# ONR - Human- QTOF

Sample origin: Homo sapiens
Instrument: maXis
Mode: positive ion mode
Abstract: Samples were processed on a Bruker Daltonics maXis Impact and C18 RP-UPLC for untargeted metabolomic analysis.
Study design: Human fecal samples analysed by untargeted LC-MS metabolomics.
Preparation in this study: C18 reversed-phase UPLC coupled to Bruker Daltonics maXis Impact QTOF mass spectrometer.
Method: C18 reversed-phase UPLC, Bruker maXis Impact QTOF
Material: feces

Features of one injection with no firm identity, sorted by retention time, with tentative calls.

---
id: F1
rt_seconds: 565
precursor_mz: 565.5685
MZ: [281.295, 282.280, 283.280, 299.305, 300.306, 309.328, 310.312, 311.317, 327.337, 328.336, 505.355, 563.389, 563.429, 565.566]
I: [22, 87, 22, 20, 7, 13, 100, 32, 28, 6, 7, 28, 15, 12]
Composition C36H73N2O2+; not identified further. A better scan would help confirm this.

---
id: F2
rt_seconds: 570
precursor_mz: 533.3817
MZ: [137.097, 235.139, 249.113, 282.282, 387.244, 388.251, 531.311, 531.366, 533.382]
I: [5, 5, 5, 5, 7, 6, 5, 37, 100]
Ion formula probably C30H54NaO6+. A better scan would help confirm this.

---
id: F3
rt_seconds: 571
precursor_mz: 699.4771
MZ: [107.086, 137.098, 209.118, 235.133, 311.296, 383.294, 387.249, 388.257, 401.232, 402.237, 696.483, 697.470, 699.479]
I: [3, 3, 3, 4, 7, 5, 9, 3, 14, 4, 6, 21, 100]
Ion formula probably C40H68NaO8+. A better scan would help confirm this. Estimated probability 0.71.
Fragment ions: 699.479 = precursor; 401.232 = C24H33O5+; 388.257 = C22H37NaO4+•; 387.249 = C22H36NaO4+; 383.294 = C26H39O2+; 235.133 = C14H19O3+; 209.118 = C12H17O3+; 107.086 = C8H11+

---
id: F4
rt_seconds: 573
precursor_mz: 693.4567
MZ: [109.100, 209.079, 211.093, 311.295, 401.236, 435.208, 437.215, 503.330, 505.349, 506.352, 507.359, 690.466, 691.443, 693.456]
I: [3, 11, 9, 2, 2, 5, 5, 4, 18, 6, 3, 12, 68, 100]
Ion formula probably C37H66NaO10+. A better scan would help confirm this.

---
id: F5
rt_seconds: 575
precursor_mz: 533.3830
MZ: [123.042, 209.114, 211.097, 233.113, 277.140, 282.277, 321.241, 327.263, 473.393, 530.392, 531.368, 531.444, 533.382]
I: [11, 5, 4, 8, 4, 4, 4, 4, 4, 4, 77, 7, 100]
Ion formula probably C30H54NaO6+. A better scan would help confirm this.

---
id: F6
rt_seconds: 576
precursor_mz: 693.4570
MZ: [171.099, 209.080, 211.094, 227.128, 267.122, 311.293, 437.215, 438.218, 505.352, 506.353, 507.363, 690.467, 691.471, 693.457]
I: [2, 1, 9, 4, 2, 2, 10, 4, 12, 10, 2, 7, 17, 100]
Composition C37H66NaO10+; not identified further. Class: Glycerolipids. Estimated probability 0.94.
Fragment ions: 693.457 = precursor; 507.363 = C28H52NaO6+; 505.352 = C30H49O6+; 437.215 = C21H34NaO8+; 311.293 = C20H39O2+; 267.122 = C14H19O5+; 227.128 = C12H19O4+; 211.094 = C9H16NaO4+; 209.080 = C11H13O4+; 171.099 = C7H16NaO3+

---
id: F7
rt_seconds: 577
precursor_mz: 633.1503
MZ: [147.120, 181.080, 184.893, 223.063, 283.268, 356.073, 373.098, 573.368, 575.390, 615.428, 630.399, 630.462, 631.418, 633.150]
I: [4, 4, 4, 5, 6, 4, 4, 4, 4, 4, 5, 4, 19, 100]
Reads as siloxane background ion. A better scan would help confirm this. Estimated probability 0.93.

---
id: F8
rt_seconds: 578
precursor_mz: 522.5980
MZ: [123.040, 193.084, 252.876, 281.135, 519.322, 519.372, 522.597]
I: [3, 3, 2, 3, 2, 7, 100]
Ion formula probably C36H76N+.

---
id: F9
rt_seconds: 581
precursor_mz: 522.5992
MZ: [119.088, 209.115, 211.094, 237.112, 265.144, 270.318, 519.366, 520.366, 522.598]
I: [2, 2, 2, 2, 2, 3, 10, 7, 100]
Ion formula probably C36H76N+. A better scan would help confirm this.

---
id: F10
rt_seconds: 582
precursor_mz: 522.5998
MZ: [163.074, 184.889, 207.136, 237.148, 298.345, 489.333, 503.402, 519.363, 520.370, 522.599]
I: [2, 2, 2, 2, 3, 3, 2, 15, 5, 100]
Ion formula probably C36H76N+. A better scan would help confirm this.

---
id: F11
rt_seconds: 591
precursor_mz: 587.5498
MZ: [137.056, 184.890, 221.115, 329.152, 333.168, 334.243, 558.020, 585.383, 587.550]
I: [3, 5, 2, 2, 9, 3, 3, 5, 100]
Composition C36H72N2NaO2+; not identified further. Another ion of the same compound would help confirm this.

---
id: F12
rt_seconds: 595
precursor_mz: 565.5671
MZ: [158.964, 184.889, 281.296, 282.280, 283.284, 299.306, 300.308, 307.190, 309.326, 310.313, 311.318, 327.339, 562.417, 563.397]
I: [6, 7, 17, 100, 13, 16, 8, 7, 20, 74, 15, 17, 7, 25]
Likely N-[2-(hexadecanoylamino)ethyl]octadecanamide, CCCCCCCCCCCCCCCCCC(=O)NCCNC(=O)CCCCCCCCCCCCCCC or a close isomer (C36H72N2O2, [M+H]+). Class: Fatty Acyls. A better scan would help confirm this. Estimated probability 0.73.
Fragment ions: 309.326 = C20H41N2+; 299.306 = C18H39N2O+; 282.280 = C18H36NO+; 281.296 = C18H37N2+
Ranked candidates for C36H72N2O2 [M+H]+: N-[2-(hexadecanoylamino)ethyl]octadecanamide, CCCCCCCCCCCCCCCCCC(=O)NCCNC(=O)CCCCCCCCCCCCCCC, p=73%; not listed, p=27%

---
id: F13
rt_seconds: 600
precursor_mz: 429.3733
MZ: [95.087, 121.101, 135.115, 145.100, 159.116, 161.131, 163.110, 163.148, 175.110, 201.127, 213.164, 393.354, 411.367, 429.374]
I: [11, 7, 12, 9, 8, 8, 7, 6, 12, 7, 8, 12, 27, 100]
Composition C29H49O2+; not identified further. A better scan would help confirm this.

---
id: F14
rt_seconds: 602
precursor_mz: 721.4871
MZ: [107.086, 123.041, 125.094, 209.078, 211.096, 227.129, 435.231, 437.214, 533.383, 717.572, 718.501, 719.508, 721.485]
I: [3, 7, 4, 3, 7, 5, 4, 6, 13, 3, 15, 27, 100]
Ion formula probably C39H70NaO10+. A better scan would help confirm this.

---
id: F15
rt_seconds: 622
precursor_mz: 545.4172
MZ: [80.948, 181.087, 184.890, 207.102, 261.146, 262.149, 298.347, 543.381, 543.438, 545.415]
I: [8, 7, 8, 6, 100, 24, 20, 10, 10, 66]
Ion formula probably C32H58NaO5+. A better scan would help confirm this. Estimated probability 0.78.
Fragment ions: 545.415 = precursor; 261.146 = C14H22NaO3+; 207.102 = C12H15O3+

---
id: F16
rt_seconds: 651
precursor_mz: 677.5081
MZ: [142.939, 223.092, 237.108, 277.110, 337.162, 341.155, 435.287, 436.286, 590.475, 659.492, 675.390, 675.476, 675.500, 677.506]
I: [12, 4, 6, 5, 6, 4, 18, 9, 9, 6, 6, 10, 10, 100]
Composition C37H70N2NaO7+; not identified further. A better scan would help confirm this.

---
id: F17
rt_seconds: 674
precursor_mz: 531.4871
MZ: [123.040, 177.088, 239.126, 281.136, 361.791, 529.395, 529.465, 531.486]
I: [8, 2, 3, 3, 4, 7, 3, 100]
Composition C32H64N2NaO2+; not identified further. Another ion of the same compound would help confirm this.

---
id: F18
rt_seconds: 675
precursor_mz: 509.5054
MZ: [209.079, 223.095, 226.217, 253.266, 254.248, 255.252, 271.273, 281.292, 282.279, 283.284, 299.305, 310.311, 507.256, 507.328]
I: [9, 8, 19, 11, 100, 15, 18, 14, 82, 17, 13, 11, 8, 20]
Tentatively N-[2-(tetradecanoylamino)ethyl]hexadecanamide, CCCCCCCCCCCCCCCC(=O)NCCNC(=O)CCCCCCCCCCCCC or a related isomer (C32H64N2O2, [M+H]+). A better scan would help confirm this. Estimated probability 0.56.
Fragment ions: 310.311 = C20H40NO+; 299.305 = C18H39N2O+; 282.279 = C18H36NO+; 271.273 = C16H35N2O+; 254.248 = C16H32NO+
Ranked candidates for C32H64N2O2 [M+H]+: N-[2-(tetradecanoylamino)ethyl]hexadecanamide, CCCCCCCCCCCCCCCC(=O)NCCNC(=O)CCCCCCCCCCCCC, p=56%; not listed, p=44%

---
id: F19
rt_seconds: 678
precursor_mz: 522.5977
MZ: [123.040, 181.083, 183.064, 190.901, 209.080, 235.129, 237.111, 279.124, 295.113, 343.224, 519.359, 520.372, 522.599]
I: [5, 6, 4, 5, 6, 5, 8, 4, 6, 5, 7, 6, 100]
Ion formula probably C36H76N+. A better scan would help confirm this.

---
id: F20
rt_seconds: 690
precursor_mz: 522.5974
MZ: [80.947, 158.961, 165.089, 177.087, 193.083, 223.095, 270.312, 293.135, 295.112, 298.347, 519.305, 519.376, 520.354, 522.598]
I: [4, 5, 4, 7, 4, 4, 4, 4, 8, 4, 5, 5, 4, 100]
Ion formula probably C36H76N+.

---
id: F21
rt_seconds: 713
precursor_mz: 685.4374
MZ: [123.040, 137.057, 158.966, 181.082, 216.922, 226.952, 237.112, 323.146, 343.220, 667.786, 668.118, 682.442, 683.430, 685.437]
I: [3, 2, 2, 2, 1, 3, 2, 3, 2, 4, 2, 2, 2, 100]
Ion formula probably C42H63NaO4P+. Another ion of the same compound would help confirm this.

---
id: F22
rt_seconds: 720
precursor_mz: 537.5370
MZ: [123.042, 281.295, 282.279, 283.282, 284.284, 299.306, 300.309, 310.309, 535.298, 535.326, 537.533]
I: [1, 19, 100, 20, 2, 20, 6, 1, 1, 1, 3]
Tentatively N-[2-(hexadecanoylamino)ethyl]hexadecanamide, CCCCCCCCCCCCCCCC(=O)NCCNC(=O)CCCCCCCCCCCCCCC or a related isomer (C34H68N2O2, [M+H]+). Class: Fatty Acyls. Estimated probability 0.68.
Fragment ions: 537.533 = precursor; 299.306 = C18H39N2O+; 282.279 = C18H36NO+; 281.295 = C18H37N2+
Ranked candidates for C34H68N2O2 [M+H]+: N-[2-(hexadecanoylamino)ethyl]hexadecanamide, CCCCCCCCCCCCCCCC(=O)NCCNC(=O)CCCCCCCCCCCCCCC, p=68%; not listed, p=32%

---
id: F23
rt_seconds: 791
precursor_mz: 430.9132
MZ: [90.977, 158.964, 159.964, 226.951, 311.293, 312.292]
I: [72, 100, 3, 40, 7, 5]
Probably not a sample metabolite as such: salt cluster ion, C6H6O12Na7+. Estimated probability 0.84.

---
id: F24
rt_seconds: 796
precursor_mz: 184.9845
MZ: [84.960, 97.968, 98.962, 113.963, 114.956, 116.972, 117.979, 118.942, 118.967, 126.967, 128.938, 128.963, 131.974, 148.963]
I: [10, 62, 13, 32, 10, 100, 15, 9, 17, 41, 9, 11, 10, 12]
Reads as inorganic or metal-containing ion. Estimated probability 0.80.

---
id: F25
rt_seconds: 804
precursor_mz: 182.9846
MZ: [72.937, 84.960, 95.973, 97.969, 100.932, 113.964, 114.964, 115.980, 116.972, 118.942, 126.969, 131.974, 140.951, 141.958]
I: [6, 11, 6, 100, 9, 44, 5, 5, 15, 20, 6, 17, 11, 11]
Reads as inorganic or metal-containing ion. Estimated probability 0.80.

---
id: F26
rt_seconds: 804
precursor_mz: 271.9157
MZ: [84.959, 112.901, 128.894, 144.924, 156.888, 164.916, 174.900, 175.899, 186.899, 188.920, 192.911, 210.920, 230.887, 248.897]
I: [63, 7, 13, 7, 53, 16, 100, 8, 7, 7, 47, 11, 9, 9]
Reads as inorganic or metal-containing ion. Estimated probability 0.80.
